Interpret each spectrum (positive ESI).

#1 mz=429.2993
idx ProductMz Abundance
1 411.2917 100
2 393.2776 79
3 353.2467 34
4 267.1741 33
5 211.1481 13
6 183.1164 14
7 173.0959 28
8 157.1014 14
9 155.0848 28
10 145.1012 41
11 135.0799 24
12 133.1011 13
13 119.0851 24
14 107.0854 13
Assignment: Composition C27H41O4+; not identified further. Class: Steroids and steroid derivatives. RT = 4.8 min.
Annotated peaks: 393.2776 C27H37O2+; 353.2467 C24H33O2+; 267.1741 C19H23O+; 211.1481 C16H19+; 183.1164 C14H15+; 173.0959 C12H13O+; 157.1014 C12H13+; 155.0848 C12H11+; 145.1012 C11H13+; 135.0799 C9H11O+; 133.1011 C10H13+; 119.0851 C9H11+; 107.0854 C8H11+

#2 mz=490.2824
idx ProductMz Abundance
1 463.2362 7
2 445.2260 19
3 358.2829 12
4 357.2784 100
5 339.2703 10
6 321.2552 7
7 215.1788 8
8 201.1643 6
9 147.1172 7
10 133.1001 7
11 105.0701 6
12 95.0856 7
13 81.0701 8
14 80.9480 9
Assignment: Composition C24H44NO7S+; not identified further. Much of the strong signal is not assigned to this ion. RT = 4.9 min

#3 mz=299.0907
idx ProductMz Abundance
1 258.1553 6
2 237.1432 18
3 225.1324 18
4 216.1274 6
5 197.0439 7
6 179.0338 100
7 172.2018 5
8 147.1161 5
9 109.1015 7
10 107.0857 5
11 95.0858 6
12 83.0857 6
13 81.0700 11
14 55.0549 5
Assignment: Tentative composition C17H15O5+. RT = 5.1 min.
Annotated peaks: 197.0439 C9H9O5+; 179.0338 C9H7O4+; 81.0700 C6H9+; 55.0549 C4H7+

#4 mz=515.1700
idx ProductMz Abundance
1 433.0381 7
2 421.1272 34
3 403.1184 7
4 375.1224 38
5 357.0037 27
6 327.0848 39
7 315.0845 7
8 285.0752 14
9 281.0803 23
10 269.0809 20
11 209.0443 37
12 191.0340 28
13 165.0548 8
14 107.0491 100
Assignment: C30H27O8+; most likely C30H26O8 as [M+H]+. No structure assigned. RT = 5.2 min.
Annotated peaks: 421.1272 C24H21O7+; 403.1184 C24H19O6+; 375.1224 C23H19O5+; 285.0752 C16H13O5+; 281.0803 C17H13O4+; 269.0809 C16H13O4+; 209.0443 C10H9O5+; 191.0340 C10H7O4+; 165.0548 C9H9O3+; 107.0491 C7H7O+

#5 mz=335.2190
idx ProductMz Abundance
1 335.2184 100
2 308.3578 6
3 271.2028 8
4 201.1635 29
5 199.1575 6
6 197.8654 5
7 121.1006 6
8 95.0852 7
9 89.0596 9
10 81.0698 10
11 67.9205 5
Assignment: Tentative composition C18H32NaO4+. RT = 5.4 min.
Annotated peaks: 335.2184 C18H32NaO4+ precursor; 271.2028 C17H28NaO+; 201.1635 C15H21+; 121.1006 C9H13+; 95.0852 C7H11+; 81.0698 C6H9+

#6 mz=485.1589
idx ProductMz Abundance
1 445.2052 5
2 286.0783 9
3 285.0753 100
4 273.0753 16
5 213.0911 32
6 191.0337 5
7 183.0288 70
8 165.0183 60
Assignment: Tentative composition C29H25O7+. RT = 5.4 min.
Annotated peaks: 285.0753 C16H13O5+; 273.0753 C15H13O5+; 213.0911 C14H13O2+; 191.0337 C10H7O4+; 183.0288 C8H7O5+; 165.0183 C8H5O4+

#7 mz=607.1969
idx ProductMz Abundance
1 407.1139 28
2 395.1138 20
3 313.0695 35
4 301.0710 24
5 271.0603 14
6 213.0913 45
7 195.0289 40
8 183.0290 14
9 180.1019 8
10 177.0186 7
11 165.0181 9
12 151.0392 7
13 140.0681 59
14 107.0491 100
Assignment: C36H31O9+; most likely C36H30O9 as [M+H]+. No structure assigned. RT = 5.5 min.
Annotated peaks: 407.1139 C23H19O7+; 395.1138 C22H19O7+; 313.0695 C17H13O6+; 301.0710 C16H13O6+; 271.0603 C15H11O5+; 213.0913 C14H13O2+; 195.0289 C9H7O5+; 183.0290 C8H7O5+; 177.0186 C9H5O4+; 165.0181 C8H5O4+; 151.0392 C8H7O3+; 107.0491 C7H7O+

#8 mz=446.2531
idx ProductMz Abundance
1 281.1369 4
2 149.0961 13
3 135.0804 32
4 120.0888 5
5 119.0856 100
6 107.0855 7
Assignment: C25H36NO6+; most likely C25H32O6 as [M+NH4]+. No structure assigned. RT = 5.5 min.
Ranked candidates for C25H32O6 [M+NH4]+: Cc1ccc(C2OC(C(O)CO)C3OC(c4ccc(C)c(C)c4)OC(C)C3O2)cc1C: 0.13; Cc1ccc(C2OC3COC(c4ccc(C(C)C)cc4)OC3C(C(O)CO)O2)cc1C: 0.09; Cc1ccc(C2OCC3OC(c4ccc(C(C)C)cc4)OC(C(O)CO)C3O2)cc1C: 0.05; not listed: 0.73
Annotated peaks: 149.0961 C10H13O+; 135.0804 C9H11O+; 119.0856 C9H11+; 107.0855 C8H11+

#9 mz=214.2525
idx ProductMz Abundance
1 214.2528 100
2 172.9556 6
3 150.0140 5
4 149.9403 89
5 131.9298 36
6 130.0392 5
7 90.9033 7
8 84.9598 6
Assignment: Tentative composition C14H32N+. RT = 5.6 min

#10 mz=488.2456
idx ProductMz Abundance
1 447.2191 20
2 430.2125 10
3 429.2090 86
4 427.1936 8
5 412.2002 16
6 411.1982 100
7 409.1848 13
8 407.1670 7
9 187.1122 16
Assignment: Formula candidates: C27H38NO5S+ 0.34. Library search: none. RT = 5.7 min

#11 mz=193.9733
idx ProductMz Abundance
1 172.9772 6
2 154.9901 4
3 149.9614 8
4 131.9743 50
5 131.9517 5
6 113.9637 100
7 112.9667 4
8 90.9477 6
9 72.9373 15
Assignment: Likely inorganic or metal-containing ion. RT = 5.9 min

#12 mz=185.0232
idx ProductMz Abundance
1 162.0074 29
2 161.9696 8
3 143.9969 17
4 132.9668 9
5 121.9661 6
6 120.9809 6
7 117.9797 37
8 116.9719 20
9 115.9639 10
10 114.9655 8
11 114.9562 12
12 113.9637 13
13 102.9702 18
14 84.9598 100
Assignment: Likely inorganic or metal-containing ion. RT = 5.9 min

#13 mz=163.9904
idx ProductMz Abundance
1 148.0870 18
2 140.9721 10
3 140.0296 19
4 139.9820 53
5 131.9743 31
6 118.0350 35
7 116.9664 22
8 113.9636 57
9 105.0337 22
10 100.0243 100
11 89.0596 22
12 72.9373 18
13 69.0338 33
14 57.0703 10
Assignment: Reads as iron adduct ion (FeC5H6N3+). RT = 6.0 min

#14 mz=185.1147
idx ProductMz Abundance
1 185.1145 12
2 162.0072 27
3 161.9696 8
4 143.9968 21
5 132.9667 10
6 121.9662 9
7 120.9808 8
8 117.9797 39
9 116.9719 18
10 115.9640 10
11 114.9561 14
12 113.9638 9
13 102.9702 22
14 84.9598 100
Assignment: Likely inorganic or metal-containing ion. A better scan would help confirm this. RT = 6.1 min

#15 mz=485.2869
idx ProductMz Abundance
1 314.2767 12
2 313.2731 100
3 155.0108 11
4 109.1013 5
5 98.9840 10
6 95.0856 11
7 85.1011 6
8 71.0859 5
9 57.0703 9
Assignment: Tentatively the lipid LPG 16:0 (C22H45O9P, [M+H]+). RT = 6.4 min.
Annotated peaks: 313.2731 C19H37O3+; 155.0108 C3H8O5P+; 109.1013 C8H13+; 98.9840 H4O4P+; 95.0856 C7H11+; 85.1011 C6H13+; 71.0859 C5H11+; 57.0703 C4H9+

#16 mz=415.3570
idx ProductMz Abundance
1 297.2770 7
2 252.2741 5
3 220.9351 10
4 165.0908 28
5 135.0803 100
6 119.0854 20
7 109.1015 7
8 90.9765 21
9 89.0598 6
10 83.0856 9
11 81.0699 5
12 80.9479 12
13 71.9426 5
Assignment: Tentative composition C28H47O2+. A better scan would help confirm this. RT = 6.7 min.
Annotated peaks: 165.0908 C10H13O2+; 135.0803 C9H11O+; 119.0854 C9H11+; 109.1015 C8H13+; 83.0856 C6H11+; 81.0699 C6H9+

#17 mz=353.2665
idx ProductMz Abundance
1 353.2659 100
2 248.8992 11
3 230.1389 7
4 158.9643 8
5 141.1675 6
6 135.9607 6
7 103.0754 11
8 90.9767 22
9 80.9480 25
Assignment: Tentative composition C19H38NaO4+. Another ion of the same compound would help confirm this. RT = 6.8 min

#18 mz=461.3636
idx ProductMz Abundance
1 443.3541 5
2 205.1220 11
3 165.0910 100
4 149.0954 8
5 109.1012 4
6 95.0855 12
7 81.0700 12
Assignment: [M+H]+ of C29H48O4; a weak lead is 13'-carboxy-alpha-tocopherol, Cc1c(C)c2c(c(C)c1O)CCC(C)(CCCC(C)CCCC(C)CCCC(C)C(=O)O)O2 or something close to it. Class: Prenol lipids. RT = 7.0 min.
Ranked candidates for C29H48O4 [M+H]+: 13'-carboxy-alpha-tocopherol, Cc1c(C)c2c(c(C)c1O)CCC(C)(CCCC(C)CCCC(C)CCCC(C)C(=O)O)O2: 0.54; not listed: 0.46
Annotated peaks: 205.1220 C13H17O2+; 165.0910 C10H13O2+; 149.0954 C10H13O+; 109.1012 C8H13+; 95.0855 C7H11+; 81.0700 C6H9+

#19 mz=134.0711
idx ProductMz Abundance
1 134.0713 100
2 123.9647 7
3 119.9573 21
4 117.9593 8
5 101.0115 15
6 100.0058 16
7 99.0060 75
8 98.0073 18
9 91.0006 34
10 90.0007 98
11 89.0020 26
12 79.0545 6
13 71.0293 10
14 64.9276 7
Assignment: Composition C7H8N3+; not identified further. Possibly formed in the source. Much of the strong signal is not assigned to this ion. RT = 7.4 min

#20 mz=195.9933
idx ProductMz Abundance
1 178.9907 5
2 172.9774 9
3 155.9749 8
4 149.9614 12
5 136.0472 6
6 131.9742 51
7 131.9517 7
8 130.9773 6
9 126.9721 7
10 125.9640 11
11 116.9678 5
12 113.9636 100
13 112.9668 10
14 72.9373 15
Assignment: Likely inorganic or metal-containing ion. RT = 7.4 min

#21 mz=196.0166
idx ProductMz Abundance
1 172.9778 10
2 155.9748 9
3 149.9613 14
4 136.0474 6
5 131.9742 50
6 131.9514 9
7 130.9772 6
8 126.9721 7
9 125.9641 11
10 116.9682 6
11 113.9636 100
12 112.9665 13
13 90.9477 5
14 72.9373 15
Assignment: Likely inorganic or metal-containing ion. RT = 7.5 min

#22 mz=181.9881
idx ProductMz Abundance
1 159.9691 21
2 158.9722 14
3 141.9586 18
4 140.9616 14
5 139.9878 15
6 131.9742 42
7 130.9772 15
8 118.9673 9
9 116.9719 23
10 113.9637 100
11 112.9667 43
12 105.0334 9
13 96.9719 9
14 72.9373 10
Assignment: Likely inorganic or metal-containing ion. RT = 7.5 min

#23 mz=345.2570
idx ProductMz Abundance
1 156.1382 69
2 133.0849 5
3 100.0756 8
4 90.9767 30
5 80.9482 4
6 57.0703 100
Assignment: Small ions: 156.1382 C9H18NO+, 100.0756 C5H10NO+, 57.0703 C4H9+. Formula: undetermined. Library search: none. RT = 7.6 min

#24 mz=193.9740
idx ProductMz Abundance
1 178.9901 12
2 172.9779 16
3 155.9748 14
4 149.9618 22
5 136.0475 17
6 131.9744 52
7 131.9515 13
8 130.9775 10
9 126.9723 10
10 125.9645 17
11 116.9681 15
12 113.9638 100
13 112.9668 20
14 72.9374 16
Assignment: Likely inorganic or metal-containing ion. RT = 8.0 min

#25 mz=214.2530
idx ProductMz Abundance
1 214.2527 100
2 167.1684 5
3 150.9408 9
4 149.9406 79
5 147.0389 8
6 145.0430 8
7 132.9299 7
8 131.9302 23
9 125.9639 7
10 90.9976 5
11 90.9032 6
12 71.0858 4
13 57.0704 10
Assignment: Tentative composition C14H32N+. RT = 8.0 min

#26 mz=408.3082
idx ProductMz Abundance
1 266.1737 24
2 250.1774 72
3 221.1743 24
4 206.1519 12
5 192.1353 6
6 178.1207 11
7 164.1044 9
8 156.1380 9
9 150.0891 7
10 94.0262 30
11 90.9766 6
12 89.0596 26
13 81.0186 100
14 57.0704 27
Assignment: Small ions: 89.0596 C4H9O2+, 57.0704 C4H9+. Formula: undetermined. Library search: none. RT = 8.1 min

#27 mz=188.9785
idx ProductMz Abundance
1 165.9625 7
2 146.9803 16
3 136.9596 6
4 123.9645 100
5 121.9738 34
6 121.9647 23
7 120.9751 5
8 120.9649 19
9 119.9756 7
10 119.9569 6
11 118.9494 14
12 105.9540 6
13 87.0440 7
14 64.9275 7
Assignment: Likely inorganic or metal-containing ion. RT = 8.2 min

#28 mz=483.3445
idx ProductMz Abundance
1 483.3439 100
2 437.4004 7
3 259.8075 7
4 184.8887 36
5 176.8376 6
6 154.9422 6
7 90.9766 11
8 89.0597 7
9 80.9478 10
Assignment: Tentative composition C29H48NaO4+. Another ion of the same compound would help confirm this. RT = 8.3 min

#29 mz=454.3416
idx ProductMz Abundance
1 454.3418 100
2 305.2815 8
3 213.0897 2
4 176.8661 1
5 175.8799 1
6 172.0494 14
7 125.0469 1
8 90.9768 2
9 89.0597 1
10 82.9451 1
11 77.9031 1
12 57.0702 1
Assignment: Small ions: 89.0597 C4H9O2+, 57.0702 C4H9+. Formula: undetermined. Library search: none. RT = 8.4 min

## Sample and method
Organism: Mus musculus
Acquired on: Q Exactive
Preparation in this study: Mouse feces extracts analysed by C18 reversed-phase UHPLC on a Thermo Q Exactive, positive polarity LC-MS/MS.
Run details: medium: high-fat diet; genotype: Fpr1 knockout; material: feces
Dataset: SEED - Fpr1
